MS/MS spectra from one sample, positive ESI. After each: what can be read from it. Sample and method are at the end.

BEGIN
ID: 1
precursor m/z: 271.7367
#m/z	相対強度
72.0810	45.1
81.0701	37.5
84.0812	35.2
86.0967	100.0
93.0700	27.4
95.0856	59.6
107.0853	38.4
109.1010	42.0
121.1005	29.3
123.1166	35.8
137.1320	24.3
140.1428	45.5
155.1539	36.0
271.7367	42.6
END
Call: No annotation. Retention time: 551 s.

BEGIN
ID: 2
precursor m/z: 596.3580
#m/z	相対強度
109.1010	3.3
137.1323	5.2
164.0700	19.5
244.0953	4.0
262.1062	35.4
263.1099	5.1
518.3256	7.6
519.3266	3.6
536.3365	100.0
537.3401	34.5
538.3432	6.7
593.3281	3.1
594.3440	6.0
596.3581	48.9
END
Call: Neutral losses: C2H4O2 to 536.3365. Retention time: 555 s.

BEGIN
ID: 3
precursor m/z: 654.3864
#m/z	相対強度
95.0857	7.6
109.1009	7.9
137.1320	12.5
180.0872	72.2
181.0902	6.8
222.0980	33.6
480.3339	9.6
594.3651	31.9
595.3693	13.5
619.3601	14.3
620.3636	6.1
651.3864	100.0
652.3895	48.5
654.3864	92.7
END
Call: Neutral losses: C2H4O2 to 594.3651. Low-mass fragments fit 109.1009 C8H13+, 95.0857 C7H11+. Retention time: 562 s.

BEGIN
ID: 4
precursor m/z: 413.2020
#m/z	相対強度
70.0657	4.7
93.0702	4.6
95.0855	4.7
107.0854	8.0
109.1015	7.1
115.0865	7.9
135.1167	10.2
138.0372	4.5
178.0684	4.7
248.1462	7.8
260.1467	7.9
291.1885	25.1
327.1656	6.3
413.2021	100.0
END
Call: Formula candidates: C24H27F2N2O2+, score 0.12. Low-mass fragments fit 115.0865 C5H11N2O+, 109.1015 C8H13+, 107.0854 C8H11+, 95.0855 C7H11+, 93.0702 C7H9+, 70.0657 C4H8N+. Retention time: 565 s.

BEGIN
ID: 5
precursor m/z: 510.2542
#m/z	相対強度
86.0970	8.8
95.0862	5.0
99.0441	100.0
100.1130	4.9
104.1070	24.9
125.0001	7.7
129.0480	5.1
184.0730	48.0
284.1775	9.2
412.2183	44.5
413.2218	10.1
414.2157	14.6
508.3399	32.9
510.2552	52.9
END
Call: Low-mass fragments fit 104.1070 C5H14NO+, 95.0862 C7H11+, 86.0970 C5H12N+. Retention time: 568 s.

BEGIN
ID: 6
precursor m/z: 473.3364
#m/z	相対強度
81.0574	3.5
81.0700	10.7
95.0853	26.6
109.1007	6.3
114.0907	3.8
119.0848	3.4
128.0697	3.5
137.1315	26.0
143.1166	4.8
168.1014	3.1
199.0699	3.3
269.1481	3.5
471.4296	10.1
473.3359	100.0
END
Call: C28H45N2O4+; most likely C28H44N2O4 as [M+H]+. No structure assigned. Retention time: 572 s.
Peak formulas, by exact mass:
  81.0700 C6H9+
  95.0853 C7H11+
  109.1007 C8H13+
  114.0907 C6H12NO+
  119.0848 C9H11+
  128.0697 C6H10NO2+
  143.1166 C7H15N2O+
  168.1014 C9H14NO2+
  199.0699 C8H11N2O4+
  269.1481 C13H21N2O4+
  473.3359 C28H45N2O4+ (precursor)

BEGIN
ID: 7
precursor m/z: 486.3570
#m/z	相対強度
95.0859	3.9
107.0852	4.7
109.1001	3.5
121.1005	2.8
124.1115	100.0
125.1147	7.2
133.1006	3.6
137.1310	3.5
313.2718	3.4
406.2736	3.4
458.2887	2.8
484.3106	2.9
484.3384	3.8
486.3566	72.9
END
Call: Formula candidates: C30H48NO4+, score 0.65. If C30H48NO4+: fragment formulas: 124.1115 C8H14N+, 107.0852 C8H11+. Retention time: 573 s.

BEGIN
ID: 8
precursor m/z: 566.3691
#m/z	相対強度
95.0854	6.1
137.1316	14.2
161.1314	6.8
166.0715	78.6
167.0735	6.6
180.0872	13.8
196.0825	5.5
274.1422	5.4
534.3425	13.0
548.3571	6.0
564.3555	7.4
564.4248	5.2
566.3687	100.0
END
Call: Formula candidates: C31H52NO8+, score 0.84. If right, neutral C31H51NO8, [M+H]+. If C31H52NO8+: fragments: 548.3571 C31H50NO7+, 534.3425 C30H48NO7+, 274.1422 C16H20NO3+, 196.0825 C6H14NO6+, 180.0872 C6H14NO5+, 166.0715 C5H12NO5+, 161.1314 C12H17+, 95.0854 C7H11+. Neutral losses: CH4O to 534.3425. Retention time: 573 s.

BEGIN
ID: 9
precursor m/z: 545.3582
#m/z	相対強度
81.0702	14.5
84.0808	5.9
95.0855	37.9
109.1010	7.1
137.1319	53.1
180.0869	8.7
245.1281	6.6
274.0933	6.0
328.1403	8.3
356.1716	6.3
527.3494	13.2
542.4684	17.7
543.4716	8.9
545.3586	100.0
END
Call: Neutral losses: H2O to 527.3494. Low-mass fragments fit 109.1010 C8H13+, 95.0855 C7H11+, 84.0808 C5H10N+, 81.0702 C6H9+. Retention time: 577 s.

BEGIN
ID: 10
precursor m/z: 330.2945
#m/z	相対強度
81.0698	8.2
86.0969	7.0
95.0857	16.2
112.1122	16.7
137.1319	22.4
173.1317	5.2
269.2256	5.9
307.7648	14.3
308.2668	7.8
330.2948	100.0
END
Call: Low-mass fragments fit 112.1122 C7H14N+, 95.0857 C7H11+, 86.0969 C5H12N+, 81.0698 C6H9+. Retention time: 577 s.

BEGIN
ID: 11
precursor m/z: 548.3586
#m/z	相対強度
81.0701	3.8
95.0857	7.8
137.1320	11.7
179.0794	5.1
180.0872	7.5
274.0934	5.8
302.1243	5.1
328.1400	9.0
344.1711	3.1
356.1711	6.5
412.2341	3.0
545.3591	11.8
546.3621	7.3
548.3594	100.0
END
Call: Low-mass fragments fit 95.0857 C7H11+, 81.0701 C6H9+. Retention time: 579 s.

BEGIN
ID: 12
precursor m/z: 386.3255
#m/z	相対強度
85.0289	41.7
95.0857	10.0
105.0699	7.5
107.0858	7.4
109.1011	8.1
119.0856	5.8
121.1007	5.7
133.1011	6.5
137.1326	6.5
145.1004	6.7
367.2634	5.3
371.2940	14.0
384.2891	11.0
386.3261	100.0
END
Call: Tentative composition C22H44NO4+. Retention time: 579 s.
Peak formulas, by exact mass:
  85.0289 C4H5O2+
  95.0857 C7H11+
  105.0699 C8H9+
  107.0858 C8H11+
  109.1011 C8H13+
  119.0856 C9H11+
  133.1011 C10H13+
  145.1004 C11H13+
  386.3261 C22H44NO4+ (precursor)

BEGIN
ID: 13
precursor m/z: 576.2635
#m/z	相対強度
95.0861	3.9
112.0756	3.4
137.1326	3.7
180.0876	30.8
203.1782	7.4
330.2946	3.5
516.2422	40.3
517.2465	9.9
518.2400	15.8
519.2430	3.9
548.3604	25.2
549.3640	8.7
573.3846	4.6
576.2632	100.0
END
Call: Neutral losses: C2H4O2 to 516.2422. Low-mass fragments fit 95.0861 C7H11+. Retention time: 581 s.

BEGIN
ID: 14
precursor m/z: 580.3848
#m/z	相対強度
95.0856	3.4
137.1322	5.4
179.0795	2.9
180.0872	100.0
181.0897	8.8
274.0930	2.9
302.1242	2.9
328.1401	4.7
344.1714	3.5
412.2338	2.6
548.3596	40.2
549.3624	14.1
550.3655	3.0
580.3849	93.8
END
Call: Formula candidates: C32H54NO8+, score 0.35. Neutral losses: CH4O to 548.3596. Retention time: 592 s.

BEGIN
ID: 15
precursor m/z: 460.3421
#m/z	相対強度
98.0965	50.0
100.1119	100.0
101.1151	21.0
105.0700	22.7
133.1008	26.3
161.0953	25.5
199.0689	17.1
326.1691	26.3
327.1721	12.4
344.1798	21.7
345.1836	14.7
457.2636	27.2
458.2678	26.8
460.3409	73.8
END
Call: Tentative composition C28H46NO4+. Retention time: 593 s.
Peak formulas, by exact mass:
  98.0965 C6H12N+
  100.1119 C6H14N+
  105.0700 C8H9+
  133.1008 C10H13+
  161.0953 C11H13O+
  460.3409 C28H46NO4+ (precursor)

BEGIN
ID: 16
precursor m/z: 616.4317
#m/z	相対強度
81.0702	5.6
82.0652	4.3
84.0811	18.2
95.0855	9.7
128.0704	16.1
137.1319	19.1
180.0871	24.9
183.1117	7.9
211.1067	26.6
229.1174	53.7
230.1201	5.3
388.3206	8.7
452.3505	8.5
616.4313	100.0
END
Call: Formula candidates: C35H58N3O6+, score 0.10. Low-mass fragments fit 95.0855 C7H11+, 84.0811 C5H10N+, 82.0652 C5H8N+, 81.0702 C6H9+. Retention time: 595 s.

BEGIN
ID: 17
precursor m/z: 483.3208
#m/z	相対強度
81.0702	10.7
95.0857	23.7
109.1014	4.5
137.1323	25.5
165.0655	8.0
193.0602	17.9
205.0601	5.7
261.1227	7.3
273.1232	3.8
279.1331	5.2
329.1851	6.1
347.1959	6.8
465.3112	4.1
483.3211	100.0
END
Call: Tentative composition C29H43N2O4+. Retention time: 604 s.
Peak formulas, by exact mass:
  81.0702 C6H9+
  95.0857 C7H11+
  109.1014 C8H13+
  165.0655 C8H9N2O2+
  193.0602 C9H9N2O3+
  205.0601 C10H9N2O3+
  261.1227 C14H17N2O3+
  273.1232 C15H17N2O3+
  279.1331 C14H19N2O4+
  329.1851 C19H25N2O3+
  347.1959 C19H27N2O4+
  465.3112 C29H41N2O3+ (H2O lost)
  483.3211 C29H43N2O4+ (precursor)

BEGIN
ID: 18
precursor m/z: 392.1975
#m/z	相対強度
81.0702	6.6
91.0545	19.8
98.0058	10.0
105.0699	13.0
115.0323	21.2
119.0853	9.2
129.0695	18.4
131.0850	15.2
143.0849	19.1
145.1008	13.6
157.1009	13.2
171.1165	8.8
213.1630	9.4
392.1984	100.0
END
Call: Low-mass fragments fit 171.1165 C13H15+, 157.1009 C12H13+, 145.1008 C11H13+, 131.0850 C10H11+, 129.0695 C10H9+, 119.0853 C9H11+, 105.0699 C8H9+, 91.0545 C7H7+, 81.0702 C6H9+. Retention time: 604 s.

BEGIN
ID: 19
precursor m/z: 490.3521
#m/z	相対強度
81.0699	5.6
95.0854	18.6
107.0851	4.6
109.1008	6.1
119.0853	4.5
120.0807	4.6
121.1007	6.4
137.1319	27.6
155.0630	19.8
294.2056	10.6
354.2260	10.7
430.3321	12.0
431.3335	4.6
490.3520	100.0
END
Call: Tentative composition C29H48NO5+. The call may need more than this one scan. Retention time: 606 s.
Peak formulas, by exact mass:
  81.0699 C6H9+
  95.0854 C7H11+
  107.0851 C8H11+
  109.1008 C8H13+
  119.0853 C9H11+
  120.0807 C8H10N+
  294.2056 C17H28NO3+
  354.2260 C19H32NO5+
  430.3321 C27H44NO3+ (C2H4O2 lost)
  490.3520 C29H48NO5+ (precursor)

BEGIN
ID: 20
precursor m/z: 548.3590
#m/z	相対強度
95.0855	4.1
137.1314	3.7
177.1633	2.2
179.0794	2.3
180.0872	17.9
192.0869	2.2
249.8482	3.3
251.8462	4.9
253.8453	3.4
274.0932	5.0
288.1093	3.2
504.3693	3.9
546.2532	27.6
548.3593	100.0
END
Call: Neutral losses: CO2 to 504.3693. Low-mass fragments fit 95.0855 C7H11+. Retention time: 608 s.

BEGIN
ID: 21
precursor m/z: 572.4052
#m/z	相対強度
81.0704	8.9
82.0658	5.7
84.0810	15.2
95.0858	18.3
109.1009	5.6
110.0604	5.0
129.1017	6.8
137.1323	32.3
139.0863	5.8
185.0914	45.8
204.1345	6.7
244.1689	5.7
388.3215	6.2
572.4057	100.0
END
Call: Formula candidates: C33H54N3O5+, score 0.67. If C33H54N3O5+: fragments: 388.3215 C25H42NO2+, 244.1689 C16H22NO+, 204.1345 C8H18N3O3+, 185.0914 C8H13N2O3+, 139.0863 C7H11N2O+, 129.1017 C6H13N2O+, 110.0604 C6H8NO+, 109.1009 C8H13+, 95.0858 C7H11+, 84.0810 C5H10N+, 82.0658 C5H8N+, 81.0704 C6H9+. Retention time: 609 s.

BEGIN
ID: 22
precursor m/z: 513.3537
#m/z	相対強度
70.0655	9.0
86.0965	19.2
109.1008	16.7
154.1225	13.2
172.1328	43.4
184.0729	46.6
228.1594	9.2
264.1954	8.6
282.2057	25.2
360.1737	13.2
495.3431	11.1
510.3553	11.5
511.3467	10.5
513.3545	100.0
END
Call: Neutral losses: H2O to 495.3431. Low-mass fragments fit 109.1008 C8H13+, 86.0965 C5H12N+, 70.0655 C4H8N+. Retention time: 610 s.

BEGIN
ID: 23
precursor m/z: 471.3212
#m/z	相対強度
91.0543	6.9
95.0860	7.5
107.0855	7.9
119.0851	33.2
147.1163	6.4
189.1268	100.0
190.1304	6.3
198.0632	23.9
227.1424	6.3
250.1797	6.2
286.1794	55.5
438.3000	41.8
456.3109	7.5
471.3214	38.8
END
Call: Formula candidates: C28H43N2O4+, score 0.31. Low-mass fragments fit 147.1163 C11H15+, 119.0851 C9H11+, 107.0855 C8H11+, 95.0860 C7H11+, 91.0543 C7H7+. Retention time: 613 s.

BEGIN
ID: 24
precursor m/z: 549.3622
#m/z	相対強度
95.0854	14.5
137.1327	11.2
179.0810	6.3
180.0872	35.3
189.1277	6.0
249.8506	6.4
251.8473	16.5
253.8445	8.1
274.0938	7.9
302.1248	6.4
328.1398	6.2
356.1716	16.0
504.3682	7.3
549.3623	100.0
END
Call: Low-mass fragments fit 95.0854 C7H11+. Retention time: 614 s.

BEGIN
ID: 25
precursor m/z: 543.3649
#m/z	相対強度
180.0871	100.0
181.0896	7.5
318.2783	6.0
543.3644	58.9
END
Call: Tentative composition C31H52NaO6+. This scan alone may not settle the call. Much of the strong signal is not assigned to this ion. Retention time: 614 s.

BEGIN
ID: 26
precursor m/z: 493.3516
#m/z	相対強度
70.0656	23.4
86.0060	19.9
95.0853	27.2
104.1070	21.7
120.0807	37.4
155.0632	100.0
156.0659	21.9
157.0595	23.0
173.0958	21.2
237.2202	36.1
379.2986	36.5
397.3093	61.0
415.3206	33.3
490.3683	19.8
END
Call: Low-mass fragments fit 120.0807 C8H10N+, 104.1070 C5H14NO+, 95.0853 C7H11+, 70.0656 C4H8N+. Retention time: 622 s.

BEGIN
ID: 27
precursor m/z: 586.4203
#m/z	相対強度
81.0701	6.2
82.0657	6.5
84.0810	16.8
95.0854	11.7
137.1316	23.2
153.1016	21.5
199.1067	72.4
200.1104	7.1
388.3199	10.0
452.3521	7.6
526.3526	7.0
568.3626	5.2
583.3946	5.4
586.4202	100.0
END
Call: Tentative composition C34H56N3O5+. Retention time: 624 s.
Peak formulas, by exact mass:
  81.0701 C6H9+
  82.0657 C5H8N+
  84.0810 C5H10N+
  95.0854 C7H11+
  153.1016 C8H13N2O+
  199.1067 C9H15N2O3+
  388.3199 C25H42NO2+
  452.3521 C30H46NO2+
  526.3526 C32H48NO5+ (C2H8N2 lost)
  586.4202 C34H56N3O5+ (precursor)

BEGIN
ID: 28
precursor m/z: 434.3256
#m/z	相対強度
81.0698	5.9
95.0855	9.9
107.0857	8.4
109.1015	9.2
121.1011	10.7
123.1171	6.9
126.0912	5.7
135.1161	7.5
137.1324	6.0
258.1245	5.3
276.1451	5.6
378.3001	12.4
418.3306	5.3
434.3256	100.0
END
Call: Tentative composition C26H44NO4+. Retention time: 631 s.
Peak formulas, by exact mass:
  81.0698 C6H9+
  95.0855 C7H11+
  107.0857 C8H11+
  109.1015 C8H13+
  126.0912 C7H12NO+
  378.3001 C23H40NO3+ (C3H4O lost)
  434.3256 C26H44NO4+ (precursor)

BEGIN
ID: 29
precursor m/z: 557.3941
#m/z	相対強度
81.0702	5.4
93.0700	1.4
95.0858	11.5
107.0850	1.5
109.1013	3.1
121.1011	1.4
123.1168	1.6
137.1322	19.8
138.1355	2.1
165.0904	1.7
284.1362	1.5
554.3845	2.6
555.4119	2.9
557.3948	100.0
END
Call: Formula candidates: C33H53N2O5+, score 0.22. Low-mass fragments fit 109.1013 C8H13+, 107.0850 C8H11+, 95.0858 C7H11+, 93.0700 C7H9+, 81.0702 C6H9+. Retention time: 631 s.

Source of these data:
Source: Tethya (sponge)
Study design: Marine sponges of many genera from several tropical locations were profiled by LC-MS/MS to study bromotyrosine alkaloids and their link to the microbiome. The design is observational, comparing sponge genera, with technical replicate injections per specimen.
Extract: dichloromethane-methanol (1:1)
Method: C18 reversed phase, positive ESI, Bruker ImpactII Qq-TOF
Setting: Solomon Islands
Material: frozen sponge tissue
Title: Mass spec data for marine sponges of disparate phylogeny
Tags: Marine sponge, Natural products
